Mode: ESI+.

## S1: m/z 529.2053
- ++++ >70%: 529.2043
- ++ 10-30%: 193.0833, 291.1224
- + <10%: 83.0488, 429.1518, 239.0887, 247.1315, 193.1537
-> Likely Neohelmanthicin A, CC=C(C)C(=O)OC(c1cc(OC)c2c(c1)OCO2)C(C)OC(=O)C(C)(O)C(C)OC(=O)C(C)=CC (C26H34O10, [M+Na]+). Class: Benzodioxoles. Eluted at 3.1 min.
Assigned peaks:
m/z 83.0488 C5H7O+ (*C(=O)C(C)=CC)
m/z 193.0833 C9H14NaO3+
m/z 239.0887 C10H16NaO5+
m/z 291.1224 C16H19O5+ (*C(C)C(OC(=O)C(C)=CC)c1cc(OC)c2c(c1)OCO2)
m/z 529.2043 C26H34NaO10+ precursor
Ranked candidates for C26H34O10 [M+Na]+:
Neohelmanthicin A, CC=C(C)C(=O)OC(c1cc(OC)c2c(c1)OCO2)C(C)OC(=O)C(C)(O)C(C)OC(=O)C(C)=CC: 0.72
CC=C(C)C(=O)OC(c1cc(OC)c2c(c1)OCO2)C(C)OC(=O)C(C)(OC(=O)C(C)=CC)C(C)O: 0.03
none of these: 0.25

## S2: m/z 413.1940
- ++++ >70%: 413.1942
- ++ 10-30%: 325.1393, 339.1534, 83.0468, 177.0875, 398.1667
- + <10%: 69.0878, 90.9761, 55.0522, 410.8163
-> Ion formula probably C22H30NaO6+. A better scan would help confirm this. Eluted at 3.1 min.
Assigned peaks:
m/z 83.0468 C3H8NaO+
m/z 177.0875 C9H14NaO2+
m/z 325.1393 C18H22NaO4+ (C4H8O2 lost)
m/z 413.1942 C22H30NaO6+ precursor

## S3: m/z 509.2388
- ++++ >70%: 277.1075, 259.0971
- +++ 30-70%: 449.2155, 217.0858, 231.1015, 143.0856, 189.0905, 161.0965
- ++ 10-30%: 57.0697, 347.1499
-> Ion formula probably C26H37O10+. Eluted at 3.2 min.
Assigned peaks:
m/z 57.0697 C4H9+
m/z 143.0856 C11H11+
m/z 161.0965 C11H13O+
m/z 189.0905 C12H13O2+
m/z 217.0858 C13H13O3+
m/z 231.1015 C14H15O3+
m/z 259.0971 C15H15O4+
m/z 277.1075 C15H17O5+
m/z 347.1499 C19H23O6+
m/z 449.2155 C24H33O8+ (C2H4O2 lost)

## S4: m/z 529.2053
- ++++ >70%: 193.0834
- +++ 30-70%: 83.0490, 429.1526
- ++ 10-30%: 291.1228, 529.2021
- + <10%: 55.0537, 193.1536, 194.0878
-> Likely Neohelmanthicin A, CC=C(C)C(=O)OC(c1cc(OC)c2c(c1)OCO2)C(C)OC(=O)C(C)(O)C(C)OC(=O)C(C)=CC (C26H34O10, [M+Na]+). Class: Benzodioxoles. Eluted at 3.2 min.
Assigned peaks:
m/z 55.0537 C4H7+ (*C(C)=CC)
m/z 83.0490 C5H7O+ (*C(=O)C(C)=CC)
m/z 193.0834 C9H14NaO3+
m/z 291.1228 C16H19O5+ (*C(C)C(OC(=O)C(C)=CC)c1cc(OC)c2c(c1)OCO2)
m/z 529.2021 C26H34NaO10+ precursor
Ranked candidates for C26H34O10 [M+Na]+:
Neohelmanthicin A, CC=C(C)C(=O)OC(c1cc(OC)c2c(c1)OCO2)C(C)OC(=O)C(C)(O)C(C)OC(=O)C(C)=CC: 0.73
CC=C(C)C(=O)OC(c1cc(OC)c2c(c1)OCO2)C(C)OC(=O)C(C)(OC(=O)C(C)=CC)C(C)O: 0.03
none of these: 0.24

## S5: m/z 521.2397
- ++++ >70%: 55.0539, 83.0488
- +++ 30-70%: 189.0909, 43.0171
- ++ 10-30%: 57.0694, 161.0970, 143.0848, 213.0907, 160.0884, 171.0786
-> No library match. No confident formula. Low-mass fragments fit 143.0848 C11H11+, 57.0694 C4H9+, 55.0539 C4H7+, 43.0171 C2H3O+. Eluted at 3.2 min.

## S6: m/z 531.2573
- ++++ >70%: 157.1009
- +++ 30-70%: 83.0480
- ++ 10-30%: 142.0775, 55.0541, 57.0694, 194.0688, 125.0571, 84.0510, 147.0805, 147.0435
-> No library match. No confident formula. Low-mass fragments fit 157.1009 C12H13+, 57.0694 C4H9+, 55.0541 C4H7+. Eluted at 3.3 min.

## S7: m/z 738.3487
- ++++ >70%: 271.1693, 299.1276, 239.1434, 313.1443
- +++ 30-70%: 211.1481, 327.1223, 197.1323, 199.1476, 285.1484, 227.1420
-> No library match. Ranked ion formulas (unconfirmed): C40H52NO12+ (score 0.41, explains 100%). Eluted at 3.3 min.

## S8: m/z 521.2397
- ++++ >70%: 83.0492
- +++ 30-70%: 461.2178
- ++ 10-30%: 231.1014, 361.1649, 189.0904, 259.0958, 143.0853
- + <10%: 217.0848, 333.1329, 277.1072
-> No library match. Ranked ion formulas (unconfirmed): C27H37O10+ (score 0.27, explains 94%). Neutral losses: C2H4O2 to 461.2178. Low-mass fragments fit 143.0853 C11H11+, 83.0492 C5H7O+. Eluted at 3.3 min.

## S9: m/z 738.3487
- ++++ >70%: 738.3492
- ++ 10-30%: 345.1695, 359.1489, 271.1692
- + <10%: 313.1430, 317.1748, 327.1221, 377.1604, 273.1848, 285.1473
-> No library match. Ranked ion formulas (unconfirmed): C40H52NO12+ (score 0.52, explains 93%); C28H56N3O19+ (score 0.12, explains 96%). If C40H52NO12+: assigned ions: 377.1604 C20H25O7+, 359.1489 C20H23O6+, 345.1695 C20H25O5+, 327.1221 C19H19O5+, 317.1748 C19H25O4+, 313.1430 C19H21O4+, 285.1473 C18H21O3+, 273.1848 C18H25O2+, 271.1692 C18H23O2+. Eluted at 3.3 min.

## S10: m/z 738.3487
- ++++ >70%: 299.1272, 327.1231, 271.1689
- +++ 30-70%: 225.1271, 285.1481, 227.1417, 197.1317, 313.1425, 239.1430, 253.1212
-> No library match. Ranked ion formulas (unconfirmed): C40H52NO12+ (score 0.41, explains 100%). Eluted at 3.3 min.

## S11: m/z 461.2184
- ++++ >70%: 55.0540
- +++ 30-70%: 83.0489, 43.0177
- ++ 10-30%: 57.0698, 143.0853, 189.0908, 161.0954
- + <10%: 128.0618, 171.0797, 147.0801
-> Ion formula probably C25H33O8+. Eluted at 3.3 min.
Assigned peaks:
m/z 43.0177 C2H3O+
m/z 55.0540 C4H7+
m/z 57.0698 C4H9+
m/z 83.0489 C5H7O+
m/z 143.0853 C11H11+
m/z 147.0801 C10H11O+
m/z 161.0954 C11H13O+
m/z 171.0797 C12H11O+
m/z 189.0908 C12H13O2+

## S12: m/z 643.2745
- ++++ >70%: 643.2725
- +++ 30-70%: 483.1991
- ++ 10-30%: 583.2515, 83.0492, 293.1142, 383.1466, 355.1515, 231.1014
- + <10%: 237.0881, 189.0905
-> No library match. No confident formula. Neutral losses: C2H4O2 to 583.2515. Low-mass fragments fit 83.0492 C5H7O+. Eluted at 3.3 min.

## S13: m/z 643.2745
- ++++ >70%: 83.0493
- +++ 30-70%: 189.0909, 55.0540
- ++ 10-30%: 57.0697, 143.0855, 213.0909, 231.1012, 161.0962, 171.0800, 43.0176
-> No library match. Ranked ion formulas (unconfirmed): C34H43O12+ (score 0.73, explains 94%). Top candidate: [M+H]+ of C34H42O12. If C34H43O12+: main product ions: 231.1012 C14H15O3+, 213.0909 C14H13O2+, 189.0909 C12H13O2+, 171.0800 C12H11O+, 161.0962 C11H13O+, 143.0855 C11H11+, 83.0493 C5H7O+, 57.0697 C4H9+, 55.0540 C4H7+, 43.0176 C2H3O+. Eluted at 3.3 min.

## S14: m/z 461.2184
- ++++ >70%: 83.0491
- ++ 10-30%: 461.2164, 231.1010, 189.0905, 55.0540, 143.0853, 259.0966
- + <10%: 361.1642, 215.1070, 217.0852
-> Ion formula probably C25H33O8+. Eluted at 3.3 min.
Assigned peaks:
m/z 55.0540 C4H7+
m/z 83.0491 C5H7O+
m/z 143.0853 C11H11+
m/z 189.0905 C12H13O2+
m/z 215.1070 C14H15O2+
m/z 217.0852 C13H13O3+
m/z 231.1010 C14H15O3+
m/z 259.0966 C15H15O4+
m/z 361.1642 C20H25O6+
m/z 461.2164 C25H33O8+ precursor

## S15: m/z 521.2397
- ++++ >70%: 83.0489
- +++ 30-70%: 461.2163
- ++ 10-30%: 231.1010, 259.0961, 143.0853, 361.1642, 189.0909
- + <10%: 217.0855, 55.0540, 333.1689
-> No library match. Ranked ion formulas (unconfirmed): C27H37O10+ (score 0.25, explains 100%). Neutral losses: C2H4O2 to 461.2163. Low-mass fragments fit 143.0853 C11H11+, 55.0540 C4H7+. Eluted at 3.4 min.

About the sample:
Species: Thapsia garganica
Preparation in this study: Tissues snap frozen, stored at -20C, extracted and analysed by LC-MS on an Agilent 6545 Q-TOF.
Project: Thapsia Chemical Defense
